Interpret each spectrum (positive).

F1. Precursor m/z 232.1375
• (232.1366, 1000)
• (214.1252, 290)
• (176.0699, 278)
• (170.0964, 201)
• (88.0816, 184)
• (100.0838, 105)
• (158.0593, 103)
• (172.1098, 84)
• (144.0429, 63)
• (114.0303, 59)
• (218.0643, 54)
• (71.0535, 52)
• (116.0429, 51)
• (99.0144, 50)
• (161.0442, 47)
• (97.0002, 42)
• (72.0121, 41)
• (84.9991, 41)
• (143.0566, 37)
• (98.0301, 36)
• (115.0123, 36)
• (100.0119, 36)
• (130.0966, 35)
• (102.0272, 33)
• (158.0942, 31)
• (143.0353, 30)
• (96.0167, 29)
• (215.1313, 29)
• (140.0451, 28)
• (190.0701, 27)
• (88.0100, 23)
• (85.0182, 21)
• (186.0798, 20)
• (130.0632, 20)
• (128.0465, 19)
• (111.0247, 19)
Unknown. Observed at 0.4 min.

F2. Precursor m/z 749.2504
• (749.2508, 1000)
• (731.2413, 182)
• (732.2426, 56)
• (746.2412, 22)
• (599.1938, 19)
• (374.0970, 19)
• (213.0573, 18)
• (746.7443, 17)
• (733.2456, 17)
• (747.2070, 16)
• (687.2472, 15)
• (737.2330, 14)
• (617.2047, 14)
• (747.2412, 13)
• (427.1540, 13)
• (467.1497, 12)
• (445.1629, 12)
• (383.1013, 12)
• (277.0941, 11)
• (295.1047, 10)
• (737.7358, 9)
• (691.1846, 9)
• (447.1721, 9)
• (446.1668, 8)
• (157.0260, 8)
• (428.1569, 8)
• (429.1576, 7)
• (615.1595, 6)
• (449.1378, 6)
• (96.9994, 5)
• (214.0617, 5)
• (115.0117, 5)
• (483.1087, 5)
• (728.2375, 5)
Tentative formulas, best first: C45H37N2O9+, score 0.09. Observed at 0.8 min.

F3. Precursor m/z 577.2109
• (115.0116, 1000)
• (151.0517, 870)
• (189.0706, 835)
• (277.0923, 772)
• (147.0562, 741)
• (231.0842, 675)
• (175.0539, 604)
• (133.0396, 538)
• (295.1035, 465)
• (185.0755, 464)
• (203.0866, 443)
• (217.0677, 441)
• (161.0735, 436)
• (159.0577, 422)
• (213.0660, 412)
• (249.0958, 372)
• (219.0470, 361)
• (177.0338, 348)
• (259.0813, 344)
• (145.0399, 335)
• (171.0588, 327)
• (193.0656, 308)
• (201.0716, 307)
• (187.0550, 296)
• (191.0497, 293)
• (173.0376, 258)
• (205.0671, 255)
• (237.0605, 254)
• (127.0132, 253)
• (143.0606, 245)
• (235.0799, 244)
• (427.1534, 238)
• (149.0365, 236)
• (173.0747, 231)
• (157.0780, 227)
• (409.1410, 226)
Small ions: 143.0606 C9H7N2+. Observed at 0.9 min.

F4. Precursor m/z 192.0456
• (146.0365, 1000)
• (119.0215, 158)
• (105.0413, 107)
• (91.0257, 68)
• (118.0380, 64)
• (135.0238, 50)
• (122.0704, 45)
Tentative composition C10H7FNO2+. (p = 0.51). Observed at 1.3 min.
Annotated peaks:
146.0365 C9H6O2+•
135.0238 C8H4FO+

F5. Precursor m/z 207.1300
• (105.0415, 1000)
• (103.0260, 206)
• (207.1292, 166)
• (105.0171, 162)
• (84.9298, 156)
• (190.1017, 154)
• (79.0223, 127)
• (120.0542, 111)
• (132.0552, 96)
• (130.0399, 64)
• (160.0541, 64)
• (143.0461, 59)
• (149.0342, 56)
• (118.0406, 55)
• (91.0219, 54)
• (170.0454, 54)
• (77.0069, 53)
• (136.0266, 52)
Unknown. Observed at 2.1 min.

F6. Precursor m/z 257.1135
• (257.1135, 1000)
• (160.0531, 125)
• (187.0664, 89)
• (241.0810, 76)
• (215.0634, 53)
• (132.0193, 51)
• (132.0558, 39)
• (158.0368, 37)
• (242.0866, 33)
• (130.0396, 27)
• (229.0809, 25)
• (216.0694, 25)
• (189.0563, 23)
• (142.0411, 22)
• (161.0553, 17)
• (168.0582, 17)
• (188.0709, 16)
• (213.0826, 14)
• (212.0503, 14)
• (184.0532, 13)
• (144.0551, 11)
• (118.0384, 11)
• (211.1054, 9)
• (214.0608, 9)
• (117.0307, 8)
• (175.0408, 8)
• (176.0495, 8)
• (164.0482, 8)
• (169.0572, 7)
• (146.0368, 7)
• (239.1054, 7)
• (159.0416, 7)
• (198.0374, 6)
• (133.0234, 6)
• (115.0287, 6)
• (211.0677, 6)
Mass differences fit C2H4 to 229.0809. Small ions: 144.0551 C8H6N3+, 130.0396 C7H4N3+. Observed at 2.2 min.

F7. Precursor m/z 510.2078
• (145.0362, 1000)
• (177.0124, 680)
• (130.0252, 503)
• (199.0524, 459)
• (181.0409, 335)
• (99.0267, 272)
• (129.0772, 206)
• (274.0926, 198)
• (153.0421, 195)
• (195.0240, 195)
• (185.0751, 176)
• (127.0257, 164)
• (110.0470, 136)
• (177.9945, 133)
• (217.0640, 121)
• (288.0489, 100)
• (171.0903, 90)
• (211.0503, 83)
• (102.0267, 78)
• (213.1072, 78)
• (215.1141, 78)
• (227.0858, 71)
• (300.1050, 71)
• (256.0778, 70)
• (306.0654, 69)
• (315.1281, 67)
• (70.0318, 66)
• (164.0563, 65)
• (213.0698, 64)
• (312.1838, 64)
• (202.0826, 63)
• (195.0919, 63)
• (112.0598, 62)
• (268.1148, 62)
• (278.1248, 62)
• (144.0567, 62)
No annotation. Observed at 2.3 min.

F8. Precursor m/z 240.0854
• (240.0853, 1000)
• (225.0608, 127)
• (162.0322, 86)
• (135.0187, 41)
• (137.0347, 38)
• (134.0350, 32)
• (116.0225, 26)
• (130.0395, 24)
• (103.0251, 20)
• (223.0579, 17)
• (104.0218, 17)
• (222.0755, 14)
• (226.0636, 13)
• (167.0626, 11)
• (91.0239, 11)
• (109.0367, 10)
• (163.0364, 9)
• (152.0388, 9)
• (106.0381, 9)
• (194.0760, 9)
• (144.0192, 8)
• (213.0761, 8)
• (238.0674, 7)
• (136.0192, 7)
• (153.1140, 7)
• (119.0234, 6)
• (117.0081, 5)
Mass differences fit NH3 to 223.0579, H2O to 222.0755. Small ions: 130.0395 C7H4N3+. Observed at 2.4 min.

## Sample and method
Sample origin: Xerocomellus mendocinensis
MS platform: impact HD
Material: mushroom fruiting body tissue
Setting: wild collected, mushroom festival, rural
Extract: methanol
Dataset: Mount Pisgah Mushrooms 2019 Samples
Accession: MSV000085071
